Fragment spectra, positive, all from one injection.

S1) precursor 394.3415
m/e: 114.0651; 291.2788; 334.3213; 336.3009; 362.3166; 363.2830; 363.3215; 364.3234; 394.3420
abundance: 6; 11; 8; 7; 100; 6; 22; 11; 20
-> Fragments with one fitting formula: 114.0651 C4H8N3O+. Formula candidates: C23H44N3O2+, score 0.11. RT = 8.1 min

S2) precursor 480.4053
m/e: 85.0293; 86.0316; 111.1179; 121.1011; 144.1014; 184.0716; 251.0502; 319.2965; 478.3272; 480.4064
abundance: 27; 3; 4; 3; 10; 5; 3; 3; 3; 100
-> Composition C29H54NO4+; not identified further. This scan alone may not settle the call. RT = 8.3 min

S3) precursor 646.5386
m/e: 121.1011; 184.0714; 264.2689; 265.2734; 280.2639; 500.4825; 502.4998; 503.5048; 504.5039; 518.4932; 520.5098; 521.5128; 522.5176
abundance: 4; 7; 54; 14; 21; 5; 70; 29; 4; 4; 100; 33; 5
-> Likely inorganic or metal-containing ion. RT = 8.4 min

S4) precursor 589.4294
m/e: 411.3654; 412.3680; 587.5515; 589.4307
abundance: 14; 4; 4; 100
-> Composition C30H62NaO9+; not identified further. This ion alone may not settle the call. RT = 8.5 min

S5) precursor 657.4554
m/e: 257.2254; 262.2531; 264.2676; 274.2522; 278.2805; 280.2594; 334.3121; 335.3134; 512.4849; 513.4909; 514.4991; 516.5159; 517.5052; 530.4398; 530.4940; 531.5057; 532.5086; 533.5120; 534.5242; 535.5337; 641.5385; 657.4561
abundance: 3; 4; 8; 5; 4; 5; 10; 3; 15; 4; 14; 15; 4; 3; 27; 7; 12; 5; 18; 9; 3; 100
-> Tentative composition C34H66NaO10+. This ion alone may not settle the call. RT = 9.0 min

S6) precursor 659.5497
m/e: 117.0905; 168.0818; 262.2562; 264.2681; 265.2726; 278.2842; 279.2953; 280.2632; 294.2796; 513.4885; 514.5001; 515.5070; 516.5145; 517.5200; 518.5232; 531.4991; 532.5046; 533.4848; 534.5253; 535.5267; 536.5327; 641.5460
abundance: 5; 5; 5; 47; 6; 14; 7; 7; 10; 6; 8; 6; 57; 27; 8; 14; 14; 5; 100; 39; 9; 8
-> C37H76N2O5P+; most likely C37H75N2O5P as [M+H]+. No structure assigned. RT = 9.3 min.
Assigned peaks: m/z 534.5253 C35H68NO2+ | m/z 532.5046 C35H66NO2+ | m/z 516.5145 C35H66NO+ | m/z 294.2796 C19H36NO+ | m/z 280.2632 C18H34NO+ | m/z 278.2842 C19H36N+ | m/z 264.2681 C18H34N+ | m/z 117.0905 C6H13O2+
Candidates for C37H75N2O5P [M+H]+, with the chance of each: CCCCCCCCCCCCCC=CC(O)C(COP(=O)(O)CCN)NC(=O)CCCCCCCCCCCCCCCC (in silico) 0.13 | CCCCCCCCCCCCCCC=CC(O)C(COP(=O)(O)CCN)NC(=O)CCCCCCCCCCCCCCC (in silico) 0.03 | not listed 0.84

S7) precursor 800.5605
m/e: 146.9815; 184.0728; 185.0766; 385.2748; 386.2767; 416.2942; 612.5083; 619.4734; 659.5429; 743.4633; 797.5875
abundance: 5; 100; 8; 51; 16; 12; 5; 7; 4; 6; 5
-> Tentative composition C45H80NNaO7P+. This ion alone may not settle the call. RT = 9.4 min.
Assigned peaks: m/z 146.9815 C2H5NaO4P+

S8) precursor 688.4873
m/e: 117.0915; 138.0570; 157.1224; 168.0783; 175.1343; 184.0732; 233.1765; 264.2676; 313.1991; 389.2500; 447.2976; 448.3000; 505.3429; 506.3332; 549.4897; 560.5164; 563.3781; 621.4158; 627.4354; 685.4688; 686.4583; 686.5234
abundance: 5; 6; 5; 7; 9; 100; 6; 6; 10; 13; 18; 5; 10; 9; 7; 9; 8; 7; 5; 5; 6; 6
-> C37H71NO8P+; most likely C37H70NO8P as [M+H]+. No structure assigned. This scan alone may not settle the call. RT = 9.5 min.
Assigned peaks: m/z 627.4354 C35H64O7P+ | m/z 313.1991 C17H29O5+ | m/z 264.2676 C18H34N+ | m/z 184.0732 C5H15NO4P+ | m/z 168.0783 C5H15NO3P+ | m/z 157.1224 C9H17O2+ | m/z 117.0915 C6H13O2+

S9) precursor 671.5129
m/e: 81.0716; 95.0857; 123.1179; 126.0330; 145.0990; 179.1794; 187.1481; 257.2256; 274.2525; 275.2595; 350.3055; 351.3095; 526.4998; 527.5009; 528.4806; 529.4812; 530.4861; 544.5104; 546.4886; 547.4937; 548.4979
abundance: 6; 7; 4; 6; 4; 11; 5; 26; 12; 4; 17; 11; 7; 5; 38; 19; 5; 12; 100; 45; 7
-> Fragments with one fitting formula: 95.0857 C7H11+. Formula candidates: C37H72N2O6P+, score 0.32. RT = 9.6 min

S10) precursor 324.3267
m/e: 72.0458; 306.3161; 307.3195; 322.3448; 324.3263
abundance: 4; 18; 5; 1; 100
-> C21H42NO+; most likely C21H41NO as [M+H]+. No structure assigned. RT = 9.6 min.
Assigned peaks: m/z 324.3263 C21H42NO+ precursor | m/z 306.3161 C21H40N+

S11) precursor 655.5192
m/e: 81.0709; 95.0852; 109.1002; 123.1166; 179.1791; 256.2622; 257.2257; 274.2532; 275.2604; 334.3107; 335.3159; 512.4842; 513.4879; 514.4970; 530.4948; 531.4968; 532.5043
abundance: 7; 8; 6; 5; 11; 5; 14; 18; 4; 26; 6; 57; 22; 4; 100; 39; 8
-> Fragments with one fitting formula: 109.1002 C8H13+, 95.0852 C7H11+. RT = 9.9 min

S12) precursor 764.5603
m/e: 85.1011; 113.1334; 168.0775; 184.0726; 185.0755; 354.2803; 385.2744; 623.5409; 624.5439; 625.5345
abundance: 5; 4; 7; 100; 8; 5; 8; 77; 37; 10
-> Tentative composition C44H79NO7P+. Class: Glycerophospholipids. RT = 10.3 min.
Assigned peaks: m/z 623.5409 C42H71O3+ | m/z 184.0726 C5H15NO4P+ | m/z 168.0775 C5H15NO3P+ | m/z 85.1011 C6H13+

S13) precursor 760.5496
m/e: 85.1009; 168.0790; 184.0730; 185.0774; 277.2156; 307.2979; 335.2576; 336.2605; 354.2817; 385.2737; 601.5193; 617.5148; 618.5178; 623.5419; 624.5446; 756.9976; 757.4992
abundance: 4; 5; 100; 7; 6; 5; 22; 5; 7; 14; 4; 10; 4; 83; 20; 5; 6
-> Tentative composition C41H79NO9P+. Class: Glycerophospholipids. RT = 10.3 min.
Assigned peaks: m/z 617.5148 C39H69O5+ | m/z 601.5193 C39H69O4+ | m/z 385.2737 C25H37O3+ | m/z 335.2576 C21H35O3+ | m/z 307.2979 C21H39O+ | m/z 277.2156 C18H29O2+ | m/z 184.0730 C5H15NO4P+ | m/z 168.0790 C12H10N+ | m/z 85.1009 C6H13+

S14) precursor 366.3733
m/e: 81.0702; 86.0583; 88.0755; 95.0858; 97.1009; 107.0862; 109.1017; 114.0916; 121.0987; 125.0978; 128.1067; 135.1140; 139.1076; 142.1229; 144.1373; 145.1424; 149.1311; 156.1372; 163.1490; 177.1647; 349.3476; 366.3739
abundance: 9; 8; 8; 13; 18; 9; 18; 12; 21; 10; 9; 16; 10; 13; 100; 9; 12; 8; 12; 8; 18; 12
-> Composition C24H48NO+; not identified further. RT = 10.3 min.
Assigned peaks: m/z 366.3739 C24H48NO+ precursor | m/z 156.1372 C9H18NO+ | m/z 149.1311 C11H17+ | m/z 144.1373 C8H18NO+ | m/z 142.1229 C8H16NO+ | m/z 128.1067 C7H14NO+ | m/z 114.0916 C6H12NO+ | m/z 109.1017 C8H13+ | m/z 107.0862 C8H11+ | m/z 97.1009 C7H13+ | m/z 95.0858 C7H11+ | m/z 88.0755 C4H10NO+ | m/z 81.0702 C6H9+

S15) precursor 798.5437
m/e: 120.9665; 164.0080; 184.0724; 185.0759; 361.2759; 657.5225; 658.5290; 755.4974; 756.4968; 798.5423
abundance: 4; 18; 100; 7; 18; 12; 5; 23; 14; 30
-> Tentative composition C45H78NNaO7P+. Class: Glycerophospholipids. RT = 10.4 min.
Assigned peaks: m/z 798.5423 C45H78NNaO7P+ precursor | m/z 755.4974 C43H73NaO7P+ | m/z 361.2759 C26H35N+• | m/z 164.0080 C2H8NNaO4P+

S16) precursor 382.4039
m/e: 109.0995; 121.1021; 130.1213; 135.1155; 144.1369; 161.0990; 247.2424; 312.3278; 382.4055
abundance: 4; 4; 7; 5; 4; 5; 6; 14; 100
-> Tentative composition C25H52NO+. This scan alone may not settle the call. RT = 10.6 min

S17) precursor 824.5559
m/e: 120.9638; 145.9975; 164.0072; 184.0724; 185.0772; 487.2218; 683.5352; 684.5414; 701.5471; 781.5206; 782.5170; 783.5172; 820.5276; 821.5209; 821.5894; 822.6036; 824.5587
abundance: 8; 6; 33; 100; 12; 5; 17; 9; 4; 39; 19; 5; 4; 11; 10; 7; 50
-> Tentative composition C44H84KNO8P+. This ion alone may not settle the call. RT = 10.7 min.
Assigned peaks: m/z 824.5587 C44H84KNO8P+ precursor | m/z 683.5352 C42H76KO4+ | m/z 487.2218 C22H41KO7P+

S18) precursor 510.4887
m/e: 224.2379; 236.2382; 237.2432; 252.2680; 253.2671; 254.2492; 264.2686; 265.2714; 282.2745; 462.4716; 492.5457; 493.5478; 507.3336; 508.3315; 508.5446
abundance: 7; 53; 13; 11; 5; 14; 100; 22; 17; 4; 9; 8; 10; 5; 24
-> Composition C32H64NO3+; not identified further. This scan alone may not settle the call. RT = 10.8 min

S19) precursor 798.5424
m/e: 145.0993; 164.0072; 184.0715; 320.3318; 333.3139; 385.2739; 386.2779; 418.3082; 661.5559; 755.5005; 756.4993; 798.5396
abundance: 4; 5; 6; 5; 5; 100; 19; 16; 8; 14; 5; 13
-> A weak lead: PE O-40:7, C45H78NO7P, [M+Na]+. This ion alone may not settle the call. RT = 10.9 min.
Assigned peaks: m/z 798.5396 C45H78NNaO7P+ precursor | m/z 755.5005 C43H73NaO7P+ | m/z 385.2739 C25H37O3+ | m/z 333.3139 C23H41O+ | m/z 320.3318 C22H42N+ | m/z 164.0072 C2H8NNaO4P+

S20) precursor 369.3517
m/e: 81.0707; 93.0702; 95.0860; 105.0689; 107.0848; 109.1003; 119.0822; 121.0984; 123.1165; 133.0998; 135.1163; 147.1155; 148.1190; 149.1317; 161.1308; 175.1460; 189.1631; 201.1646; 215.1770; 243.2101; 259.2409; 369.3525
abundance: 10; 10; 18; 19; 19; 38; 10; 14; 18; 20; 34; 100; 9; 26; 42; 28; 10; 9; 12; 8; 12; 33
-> Tentatively 5-beta-cholestan-3-beta,6-beta-diol, CC(C)CCCC(C)C1CCC2C3CC(O)C4CC(O)CCC4(C)C3CCC12C or a related isomer (C27H48O2, [M+H-2H2O]+). Class: Steroids and steroid derivatives. RT = 11.0 min.
Assigned peaks: m/z 369.3525 C27H45+ precursor | m/z 259.2409 C19H31+ | m/z 243.2101 C18H27+ | m/z 189.1631 C14H21+ | m/z 149.1317 C11H17+ | m/z 147.1155 C11H15+ | m/z 135.1163 C10H15+ | m/z 133.0998 C10H13+ | m/z 123.1165 C9H15+ | m/z 109.1003 C8H13+ | m/z 107.0848 C8H11+ | m/z 105.0689 C8H9+ | m/z 95.0860 C7H11+ | m/z 93.0702 C7H9+
Candidates, with the chance of each: Cholesterol, CC(C)CCCC(C)C1CCC2C3CC=C4CC(O)CCC4(C)C3CCC12C as [M+H-H2O]+ 0.30 | 5-beta-cholestan-3-beta,6-beta-diol, CC(C)CCCC(C)C1CCC2C3CC(O)C4CC(O)CCC4(C)C3CCC12C as [M+H-2H2O]+ 0.05 | not listed 0.65

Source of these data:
Source given for the study: food metagenome
Mass spectrometer: maXis
Study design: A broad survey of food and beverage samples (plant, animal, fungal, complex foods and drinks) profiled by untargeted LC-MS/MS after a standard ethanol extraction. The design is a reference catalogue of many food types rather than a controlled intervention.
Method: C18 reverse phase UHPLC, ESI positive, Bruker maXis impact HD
Extract: ethanol-water (19:1)
Setting: solid material, frozen
Material: Pork_bacon_NS_as_to_fresh_smoked_or_cured_cooked
Data set: GFOP - Food - Beverage - Data set 1
Keywords: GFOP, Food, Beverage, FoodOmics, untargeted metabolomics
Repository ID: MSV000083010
